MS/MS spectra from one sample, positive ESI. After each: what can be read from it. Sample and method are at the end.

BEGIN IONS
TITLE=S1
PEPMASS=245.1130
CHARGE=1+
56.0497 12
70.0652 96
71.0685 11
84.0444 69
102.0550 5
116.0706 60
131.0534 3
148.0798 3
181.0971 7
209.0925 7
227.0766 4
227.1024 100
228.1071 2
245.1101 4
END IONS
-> Tentatively Glu-Pro, NC(CCC(=O)O)C(=O)N1CCCC1C(=O)O or a related isomer (C10H16N2O5, [M+H]+). Class: Carboxylic acids and derivatives. Confidence 0.69. Retention 518 s. Collision energy 57.
Ranked candidates for C10H16N2O5 [M+H]+: Glu-Pro, NC(CCC(=O)O)C(=O)N1CCCC1C(=O)O, p=0.69; something else, p=0.31
Peak assignments: m/z 56.0497 C3H6N+; m/z 70.0652 C4H8N+; m/z 84.0444 C4H6NO+; m/z 102.0550 C4H8NO2+; m/z 116.0706 C5H10NO2+; m/z 181.0971 C9H13N2O2+; m/z 209.0925 C10H13N2O3+; m/z 227.1024 C10H15N2O4+

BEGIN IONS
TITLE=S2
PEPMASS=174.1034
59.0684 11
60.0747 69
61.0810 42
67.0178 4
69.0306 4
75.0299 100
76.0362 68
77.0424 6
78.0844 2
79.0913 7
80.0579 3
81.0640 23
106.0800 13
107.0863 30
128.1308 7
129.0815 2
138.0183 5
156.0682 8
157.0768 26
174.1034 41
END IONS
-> Neutral losses: NH3 to 157.0768. Retention 519 s. Collision energy 57.

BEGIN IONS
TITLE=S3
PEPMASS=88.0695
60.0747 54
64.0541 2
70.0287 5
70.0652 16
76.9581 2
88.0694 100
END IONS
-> Neutral losses: CO to 60.0747. Retention 519 s. Collision energy 57.

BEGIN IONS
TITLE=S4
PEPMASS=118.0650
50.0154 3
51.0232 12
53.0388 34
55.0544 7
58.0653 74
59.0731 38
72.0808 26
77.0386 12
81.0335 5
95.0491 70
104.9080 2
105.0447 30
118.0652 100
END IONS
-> Ion formula C8H8N+; adduct and structure open. Retention 520 s. Collision energy 57.

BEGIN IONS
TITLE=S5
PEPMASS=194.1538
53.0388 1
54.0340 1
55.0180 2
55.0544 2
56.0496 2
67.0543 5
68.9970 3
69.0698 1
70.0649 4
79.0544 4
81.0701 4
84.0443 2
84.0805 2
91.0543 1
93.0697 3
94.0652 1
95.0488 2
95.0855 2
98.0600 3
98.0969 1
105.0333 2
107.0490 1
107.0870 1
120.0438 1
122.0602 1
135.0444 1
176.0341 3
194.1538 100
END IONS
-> Likely formula C12H19NO ([M+H]+, ion C12H20NO+). Confidence 0.83. Retention 522 s. Collision energy 57.
Ranked candidates for C12H19NO [M+H]+: 1-azatricyclo[7.3.1.05,13]tridecan-2-one, O=C1CCC2CCCC3CCCN1C32, p=0.15; 4-methyl-9-azatricyclo[7.3.0.03,5]dodecan-8-one, CC1C2CCC(=O)N3CCCC3CC12, p=0.06; C=CCC1CCCC(=O)N2CCCC12, p=0.05; something else, p=0.74
Peak assignments: m/z 53.0388 C4H5+; m/z 54.0340 C3H4N+; m/z 55.0180 C3H3O+; m/z 55.0544 C4H7+; m/z 56.0496 C3H6N+; m/z 67.0543 C5H7+; m/z 69.0698 C5H9+; m/z 70.0649 C4H8N+; m/z 79.0544 C6H7+; m/z 81.0701 C6H9+; m/z 84.0443 C4H6NO+; m/z 84.0805 C5H10N+; m/z 91.0543 C7H7+; m/z 93.0697 C7H9+; m/z 94.0652 C6H8N+; m/z 95.0488 C6H7O+; m/z 95.0855 C7H11+; m/z 98.0600 C5H8NO+; m/z 98.0969 C6H12N+; m/z 105.0333 C7H5O+; m/z 107.0490 C7H7O+; m/z 122.0602 C7H8NO+; m/z 194.1538 precursor

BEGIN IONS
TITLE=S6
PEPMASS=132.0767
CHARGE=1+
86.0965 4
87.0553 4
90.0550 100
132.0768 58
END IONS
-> [M+H]+ of C4H9N3O2, probably Creatine, CN(CC(=O)O)C(=N)N. Class: Carboxylic acids and derivatives. Confidence 0.88. Retention 522 s. Collision energy 57.
Ranked candidates for C4H9N3O2 [M+H]+: Creatine, CN(CC(=O)O)C(=N)N, p=0.88; something else, p=0.12
Peak assignments: m/z 87.0553 C3H7N2O+; m/z 90.0550 C3H8NO2+; m/z 132.0768 precursor

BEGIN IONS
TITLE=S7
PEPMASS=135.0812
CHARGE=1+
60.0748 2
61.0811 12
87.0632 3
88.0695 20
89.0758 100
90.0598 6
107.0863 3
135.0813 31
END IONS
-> Neutral losses: CH2O2 to 89.0758, C2H2O3 to 61.0811. Retention 522 s. Collision energy 57.

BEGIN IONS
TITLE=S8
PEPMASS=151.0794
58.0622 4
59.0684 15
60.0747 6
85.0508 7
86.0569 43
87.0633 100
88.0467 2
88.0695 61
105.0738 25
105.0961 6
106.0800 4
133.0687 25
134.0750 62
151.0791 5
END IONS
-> Neutral losses: CH2O2 + H2O to 87.0633. The spectrum may be mixed. Retention 523 s. Collision energy 57.

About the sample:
Source: Homo sapiens
Mass spectrometer: Thermo Q Exactive HF hybrid Orbitrap
Run details: material: A549 cells; time: 4 days; treatment: mock infection (DMEM only); strain: A549; genotype: Human
Title: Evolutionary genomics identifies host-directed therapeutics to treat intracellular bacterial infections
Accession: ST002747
